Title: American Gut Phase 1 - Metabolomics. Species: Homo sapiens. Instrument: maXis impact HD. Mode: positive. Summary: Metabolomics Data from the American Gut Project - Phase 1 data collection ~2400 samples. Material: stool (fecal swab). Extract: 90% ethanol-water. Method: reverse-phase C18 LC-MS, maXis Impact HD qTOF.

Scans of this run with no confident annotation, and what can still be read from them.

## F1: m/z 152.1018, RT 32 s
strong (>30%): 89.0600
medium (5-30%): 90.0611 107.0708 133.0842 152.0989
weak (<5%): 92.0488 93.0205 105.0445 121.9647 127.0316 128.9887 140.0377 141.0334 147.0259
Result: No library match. No confident formula. By mass alone: 107.0708 C4H11O3+.

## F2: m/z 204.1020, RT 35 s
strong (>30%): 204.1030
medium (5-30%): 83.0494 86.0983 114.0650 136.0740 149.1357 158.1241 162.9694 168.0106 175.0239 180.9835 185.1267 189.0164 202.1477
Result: Best ion formula, uncertain: C12H14NO2+. A better scan would help confirm this.

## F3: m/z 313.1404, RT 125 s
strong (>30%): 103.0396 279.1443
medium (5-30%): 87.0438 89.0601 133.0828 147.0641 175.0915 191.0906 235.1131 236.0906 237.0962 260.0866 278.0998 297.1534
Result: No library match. Formula candidates: C12H26O7P+ 0.19. By mass alone: 103.0396 C4H7O3+, 89.0601 C4H9O2+, 87.0438 C4H7O2+.

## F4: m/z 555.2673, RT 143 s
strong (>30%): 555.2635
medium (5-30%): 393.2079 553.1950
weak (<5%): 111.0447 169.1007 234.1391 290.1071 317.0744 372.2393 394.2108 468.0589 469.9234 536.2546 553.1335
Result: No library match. No confident formula. By mass alone: 169.1007 C13H13+, 111.0447 C6H7O2+.

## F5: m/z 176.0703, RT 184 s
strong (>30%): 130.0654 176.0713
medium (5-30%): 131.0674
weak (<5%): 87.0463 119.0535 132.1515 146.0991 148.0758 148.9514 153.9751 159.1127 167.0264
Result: Likely Indole-3-acetic acid, O=C(O)Cc1c[nH]c2ccccc12 (C10H9NO2, [M+H]+). A better scan would help confirm this.
Possible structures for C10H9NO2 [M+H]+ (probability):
Indole-3-acetic acid, O=C(O)Cc1c[nH]c2ccccc12, p=0.71
not listed, p=0.29
Fragment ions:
130.0654 = C9H8N+ indolylmethyl (quinolinium)
176.0713 = precursor

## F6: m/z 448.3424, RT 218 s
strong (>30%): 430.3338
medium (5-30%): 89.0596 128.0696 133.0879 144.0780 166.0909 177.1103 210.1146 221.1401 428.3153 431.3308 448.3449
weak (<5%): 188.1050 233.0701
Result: Best ion formula, uncertain: C27H46NO4+.

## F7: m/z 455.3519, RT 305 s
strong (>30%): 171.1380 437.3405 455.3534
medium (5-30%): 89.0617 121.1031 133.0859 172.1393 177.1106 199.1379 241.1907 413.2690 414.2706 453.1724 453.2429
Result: C30H47O3+; most likely C30H46O3 as [M+H]+. No structure assigned.

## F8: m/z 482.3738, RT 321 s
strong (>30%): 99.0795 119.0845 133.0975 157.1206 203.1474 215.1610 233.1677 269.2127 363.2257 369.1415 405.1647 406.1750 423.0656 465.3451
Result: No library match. No confident formula. Mass differences fit NH3 to 465.3451. By mass alone: 119.0845 C9H11+.

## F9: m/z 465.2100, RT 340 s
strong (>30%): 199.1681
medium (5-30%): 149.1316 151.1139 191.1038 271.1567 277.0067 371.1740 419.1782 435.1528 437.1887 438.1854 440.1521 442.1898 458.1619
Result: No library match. No confident formula. By mass alone: 149.1316 C11H17+.

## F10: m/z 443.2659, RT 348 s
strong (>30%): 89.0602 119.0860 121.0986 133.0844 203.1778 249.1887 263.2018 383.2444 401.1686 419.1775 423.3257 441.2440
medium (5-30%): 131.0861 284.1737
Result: Best ion formula, uncertain: C23H39O8+. A better scan would help confirm this.

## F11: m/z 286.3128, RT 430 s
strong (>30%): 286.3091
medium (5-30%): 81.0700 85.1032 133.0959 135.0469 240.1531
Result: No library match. No confident formula. By mass alone: 81.0700 C6H9+.

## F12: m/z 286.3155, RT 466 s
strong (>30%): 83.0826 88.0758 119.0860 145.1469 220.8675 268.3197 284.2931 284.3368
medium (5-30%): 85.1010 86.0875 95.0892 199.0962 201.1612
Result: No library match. No confident formula. By mass alone: 85.1010 C6H13+.

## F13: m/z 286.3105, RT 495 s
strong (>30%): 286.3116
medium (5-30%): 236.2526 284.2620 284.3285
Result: Best ion formula, uncertain: C18H40NO+.

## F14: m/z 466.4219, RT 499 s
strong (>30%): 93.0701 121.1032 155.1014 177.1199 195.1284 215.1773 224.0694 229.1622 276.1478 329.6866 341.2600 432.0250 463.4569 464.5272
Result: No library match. No confident formula. By mass alone: 93.0701 C7H9+.

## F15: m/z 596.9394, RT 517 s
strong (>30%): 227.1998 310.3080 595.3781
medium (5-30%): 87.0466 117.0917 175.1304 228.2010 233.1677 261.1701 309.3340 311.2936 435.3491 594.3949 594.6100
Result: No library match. No confident formula. By mass alone: 117.0917 C6H13O2+.

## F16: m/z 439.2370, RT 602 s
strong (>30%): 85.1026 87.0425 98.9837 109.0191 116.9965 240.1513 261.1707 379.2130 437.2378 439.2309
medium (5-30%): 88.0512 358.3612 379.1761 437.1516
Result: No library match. No confident formula.
